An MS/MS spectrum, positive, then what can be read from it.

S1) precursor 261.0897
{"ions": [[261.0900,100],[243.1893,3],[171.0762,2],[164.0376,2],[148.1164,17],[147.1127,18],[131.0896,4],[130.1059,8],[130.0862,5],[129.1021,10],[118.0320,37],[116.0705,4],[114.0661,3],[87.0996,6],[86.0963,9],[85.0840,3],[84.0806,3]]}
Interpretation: Tentative composition C10H17N2O4S+. This spectrum alone may not be enough to confirm it. (p = 0.56). Elutes at 389 s.
Candidates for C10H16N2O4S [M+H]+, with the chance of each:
CS(=O)(=O)CCC1NC(=O)C2CCCN2C1=O (in silico): 11%
not listed: 89%
Peak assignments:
m/z 261.0900 precursor
m/z 171.0762 C7H11N2O3+ (C3H6OS lost)
m/z 164.0376 C5H10NO3S+ (C5H7NO lost)
m/z 147.1127 C6H15N2O2+
m/z 131.0896 C7H15S+
m/z 130.0862 C6H12NO2+
m/z 129.1021 C6H13N2O+
m/z 118.0320 C4H8NOS+
m/z 116.0705 C5H10NO2+
m/z 86.0963 C5H12N+
m/z 84.0806 C5H10N+

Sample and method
Sample origin: Homo sapiens
This injection: material: vaginal fluid; method: LC-MS/MS positive, data-dependent MS2 setting IE2
Title: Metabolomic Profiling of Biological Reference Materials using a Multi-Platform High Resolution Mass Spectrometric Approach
Tags: Metabolomics, Biofluid
MassIVE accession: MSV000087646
